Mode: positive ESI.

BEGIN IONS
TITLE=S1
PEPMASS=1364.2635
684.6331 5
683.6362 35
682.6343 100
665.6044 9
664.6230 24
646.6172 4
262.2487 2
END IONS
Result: Best ion formula, uncertain: C84H167N2O10+. Some main peaks are unassigned, so the spectrum may be mixed. RT = 5.7 min CE 20.

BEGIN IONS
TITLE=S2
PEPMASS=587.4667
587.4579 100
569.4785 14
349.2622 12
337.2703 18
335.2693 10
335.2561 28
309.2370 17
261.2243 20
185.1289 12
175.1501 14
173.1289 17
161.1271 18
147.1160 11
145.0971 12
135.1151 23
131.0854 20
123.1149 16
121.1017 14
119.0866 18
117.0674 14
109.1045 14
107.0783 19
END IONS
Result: Small ions: 131.0854 C10H11+, 119.0866 C9H11+. No confident formula. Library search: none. RT = 3.7 min CE 20.

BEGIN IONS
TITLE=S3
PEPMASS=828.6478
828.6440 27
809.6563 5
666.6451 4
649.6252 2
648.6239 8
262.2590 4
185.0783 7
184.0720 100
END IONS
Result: Ion formula C47H91NO8P+; adduct and structure open. Class: Glycerophospholipids. A better scan would help confirm this. Confidence 0.97. RT = 5.4 min CE 20.

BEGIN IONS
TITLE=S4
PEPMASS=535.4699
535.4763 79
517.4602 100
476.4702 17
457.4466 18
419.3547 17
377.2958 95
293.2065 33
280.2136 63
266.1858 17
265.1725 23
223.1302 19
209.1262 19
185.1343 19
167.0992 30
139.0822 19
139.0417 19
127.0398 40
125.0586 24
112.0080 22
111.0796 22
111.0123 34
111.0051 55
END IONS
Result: Neutral losses: H2O to 517.4602. Small ions: 127.0398 C6H7O3+. No confident formula. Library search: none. RT = 5.1 min CE 20.

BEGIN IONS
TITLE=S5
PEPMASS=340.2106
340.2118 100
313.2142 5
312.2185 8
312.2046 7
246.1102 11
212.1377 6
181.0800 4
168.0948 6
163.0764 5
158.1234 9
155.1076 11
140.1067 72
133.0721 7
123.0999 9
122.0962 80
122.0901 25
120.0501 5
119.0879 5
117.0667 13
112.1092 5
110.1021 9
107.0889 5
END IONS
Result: Best ion formula, uncertain: C18H30NO5+. Confidence 0.86. RT = 0.3 min CE 20.

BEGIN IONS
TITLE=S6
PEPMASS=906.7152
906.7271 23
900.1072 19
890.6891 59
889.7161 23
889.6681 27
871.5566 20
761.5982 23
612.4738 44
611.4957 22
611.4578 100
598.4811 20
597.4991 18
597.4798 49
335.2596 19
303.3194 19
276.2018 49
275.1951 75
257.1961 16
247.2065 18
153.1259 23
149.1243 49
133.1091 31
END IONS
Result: No confident formula. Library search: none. RT = 6.9 min CE 20.

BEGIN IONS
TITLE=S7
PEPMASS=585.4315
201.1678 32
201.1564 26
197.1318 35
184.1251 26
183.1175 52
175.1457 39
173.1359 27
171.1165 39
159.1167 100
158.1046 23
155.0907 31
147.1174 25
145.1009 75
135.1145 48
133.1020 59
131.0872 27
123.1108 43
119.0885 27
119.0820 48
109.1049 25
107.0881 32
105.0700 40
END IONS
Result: Main product ions: 183.1175 C14H15+, 159.1167 C12H15+, 145.1009 C11H13+, 133.1020 C10H13+. Best ion formula, uncertain: C40H57O3+. Some main peaks are unassigned, so the spectrum may be mixed. RT = 3.0 min CE 20.

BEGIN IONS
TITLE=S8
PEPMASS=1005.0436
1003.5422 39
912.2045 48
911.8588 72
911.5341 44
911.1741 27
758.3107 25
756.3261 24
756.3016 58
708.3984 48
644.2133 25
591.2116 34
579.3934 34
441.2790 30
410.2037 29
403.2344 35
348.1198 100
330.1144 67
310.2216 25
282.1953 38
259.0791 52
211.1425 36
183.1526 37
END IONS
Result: Likely multiply charged ion. This ion alone may not settle the call. Confidence 0.90. The spectrum may be mixed. RT = 1.8 min CE 20.

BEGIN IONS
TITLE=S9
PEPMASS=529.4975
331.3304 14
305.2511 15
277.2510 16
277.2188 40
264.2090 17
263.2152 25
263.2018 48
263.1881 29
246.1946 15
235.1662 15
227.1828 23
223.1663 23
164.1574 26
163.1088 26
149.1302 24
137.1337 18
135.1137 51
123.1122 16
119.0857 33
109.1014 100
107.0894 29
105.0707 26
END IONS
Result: Small ions: 137.1337 C10H17+, 119.0857 C9H11+, 109.1014 C8H13+, 105.0707 C8H9+. No confident formula. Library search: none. RT = 6.4 min CE 20.

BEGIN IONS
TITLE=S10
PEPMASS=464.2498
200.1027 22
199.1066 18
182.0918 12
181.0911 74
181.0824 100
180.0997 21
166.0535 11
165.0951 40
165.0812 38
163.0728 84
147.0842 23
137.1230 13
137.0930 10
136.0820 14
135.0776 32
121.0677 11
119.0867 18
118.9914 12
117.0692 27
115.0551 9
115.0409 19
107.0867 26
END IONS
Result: Small ions: 119.0867 C9H11+, 115.0551 C9H7+, 107.0867 C8H11+. No confident formula. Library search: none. RT = 0.4 min CE 20.

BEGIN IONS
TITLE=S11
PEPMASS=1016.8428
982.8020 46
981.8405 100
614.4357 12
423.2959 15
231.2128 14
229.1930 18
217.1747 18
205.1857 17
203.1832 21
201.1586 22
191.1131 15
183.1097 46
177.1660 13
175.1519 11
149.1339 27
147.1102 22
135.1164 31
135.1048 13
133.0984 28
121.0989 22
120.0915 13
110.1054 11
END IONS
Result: Small ions: 135.1164 C10H15+. No confident formula. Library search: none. RT = 8.0 min CE 20.

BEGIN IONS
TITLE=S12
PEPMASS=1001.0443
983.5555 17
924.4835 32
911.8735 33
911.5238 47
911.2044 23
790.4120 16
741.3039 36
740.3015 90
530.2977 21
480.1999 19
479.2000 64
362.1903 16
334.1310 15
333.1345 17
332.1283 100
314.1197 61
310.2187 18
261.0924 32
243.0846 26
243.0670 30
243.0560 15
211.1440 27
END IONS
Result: Likely multiply charged ion. This ion alone may not settle the call. Confidence 0.90. The spectrum may be mixed. RT = 1.9 min CE 20.

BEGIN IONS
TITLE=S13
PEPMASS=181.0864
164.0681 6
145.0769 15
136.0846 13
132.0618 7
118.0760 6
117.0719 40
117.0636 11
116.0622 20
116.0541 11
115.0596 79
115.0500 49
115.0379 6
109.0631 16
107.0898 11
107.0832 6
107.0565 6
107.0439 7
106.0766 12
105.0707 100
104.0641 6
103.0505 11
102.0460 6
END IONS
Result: Neutral losses: CH2O2 + H2O to 117.0719. Fragment formulas: 115.0379 C5H7O3+, 105.0707 C8H9+. Ion C10H13O3+, likely [M+H]+ of C10H12O3; structure open. Some main peaks are unassigned, so the spectrum may be mixed. RT = 0.3 min CE 20.

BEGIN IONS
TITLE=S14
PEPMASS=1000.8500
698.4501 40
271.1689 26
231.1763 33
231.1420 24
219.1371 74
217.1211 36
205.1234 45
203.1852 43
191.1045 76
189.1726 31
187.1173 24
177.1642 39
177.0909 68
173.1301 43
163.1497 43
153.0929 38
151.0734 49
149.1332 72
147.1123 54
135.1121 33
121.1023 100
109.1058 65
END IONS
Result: Small ions: 149.1332 C11H17+, 147.1123 C6H15N2O2+, 135.1121 C5H15N2O2+. No confident formula. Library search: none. RT = 8.6 min CE 20.

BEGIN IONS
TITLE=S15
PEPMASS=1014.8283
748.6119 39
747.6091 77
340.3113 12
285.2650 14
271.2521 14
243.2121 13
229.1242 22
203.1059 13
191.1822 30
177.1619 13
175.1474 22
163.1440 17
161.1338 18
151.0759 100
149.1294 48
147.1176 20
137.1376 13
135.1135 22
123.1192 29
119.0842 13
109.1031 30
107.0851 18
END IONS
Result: Small ions: 147.1176 C11H15+, 107.0851 C8H11+. No confident formula. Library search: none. RT = 8.6 min CE 20.

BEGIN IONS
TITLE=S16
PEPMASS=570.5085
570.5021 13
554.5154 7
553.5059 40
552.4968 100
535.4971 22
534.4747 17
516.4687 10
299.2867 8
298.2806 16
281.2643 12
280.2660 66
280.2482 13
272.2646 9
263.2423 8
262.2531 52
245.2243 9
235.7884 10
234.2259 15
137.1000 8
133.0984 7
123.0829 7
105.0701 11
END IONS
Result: Neutral losses: H2O to 552.4968. Fragments: 552.4968 C34H66NO4+, 262.2531 C18H32N+, 105.0701 C8H9+. Best ion formula, uncertain: C34H68NO5+. Confidence 0.83. RT = 3.9 min CE 20.

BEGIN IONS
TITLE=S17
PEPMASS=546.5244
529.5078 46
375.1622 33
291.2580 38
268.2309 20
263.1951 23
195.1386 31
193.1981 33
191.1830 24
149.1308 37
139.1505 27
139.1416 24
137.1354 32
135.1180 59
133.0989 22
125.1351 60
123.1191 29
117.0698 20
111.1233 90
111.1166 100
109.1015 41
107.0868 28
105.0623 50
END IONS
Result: Small ions: 135.1180 C10H15+, 117.0698 C9H9+, 111.1166 C8H15+, 109.1015 C8H13+, 107.0868 C8H11+. No confident formula. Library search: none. RT = 6.4 min CE 20.

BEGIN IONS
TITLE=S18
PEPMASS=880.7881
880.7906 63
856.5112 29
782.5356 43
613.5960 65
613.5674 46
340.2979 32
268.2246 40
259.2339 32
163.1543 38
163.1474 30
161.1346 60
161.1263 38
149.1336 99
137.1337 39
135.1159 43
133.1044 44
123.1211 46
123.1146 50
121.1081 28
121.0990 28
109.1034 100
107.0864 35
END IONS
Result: Small ions: 163.1543 C6H19N4O+, 149.1336 C11H17+, 137.1337 C10H17+, 107.0864 C8H11+. No confident formula. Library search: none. RT = 9.3 min CE 20.

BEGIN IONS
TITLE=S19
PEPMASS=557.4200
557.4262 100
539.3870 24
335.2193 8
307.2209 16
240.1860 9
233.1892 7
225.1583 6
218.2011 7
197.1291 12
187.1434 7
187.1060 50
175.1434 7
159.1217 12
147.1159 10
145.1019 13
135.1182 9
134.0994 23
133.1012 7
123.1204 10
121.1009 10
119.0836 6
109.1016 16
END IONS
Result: Small ions: 145.1019 C11H13+, 133.1012 C10H13+, 109.1016 C8H13+. No confident formula. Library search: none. RT = 3.2 min CE 20.

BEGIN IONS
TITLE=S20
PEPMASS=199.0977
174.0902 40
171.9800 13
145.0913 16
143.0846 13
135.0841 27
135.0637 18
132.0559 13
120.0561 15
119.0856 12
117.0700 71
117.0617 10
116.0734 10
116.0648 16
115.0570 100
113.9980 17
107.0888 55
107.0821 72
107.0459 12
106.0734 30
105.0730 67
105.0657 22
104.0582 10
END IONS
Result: Ion formula C10H15O4+; adduct and structure open. A better scan would help confirm this. Some main peaks are unassigned, so the spectrum may be mixed. RT = 0.3 min CE 20.

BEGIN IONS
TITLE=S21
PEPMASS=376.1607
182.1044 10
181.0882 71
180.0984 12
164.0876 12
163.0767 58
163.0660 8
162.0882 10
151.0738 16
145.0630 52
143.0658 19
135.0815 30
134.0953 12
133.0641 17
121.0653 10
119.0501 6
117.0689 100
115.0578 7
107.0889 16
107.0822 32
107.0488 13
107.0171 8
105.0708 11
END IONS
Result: Fragment formulas: 135.0815 C9H11O+, 133.0641 C9H9O+, 117.0689 C9H9+, 107.0488 C7H7O+. Best ion formula, uncertain: C16H26NO9+. Confidence 0.61. RT = 0.3 min CE 20.

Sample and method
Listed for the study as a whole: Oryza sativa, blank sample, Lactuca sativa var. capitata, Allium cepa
MS platform: Waters Xevo G2 Q-Tof
Sample metadata: growth med: soil (promix and vermiculite); organism: Valerianella locusta; tissue: leaf, stem
Study: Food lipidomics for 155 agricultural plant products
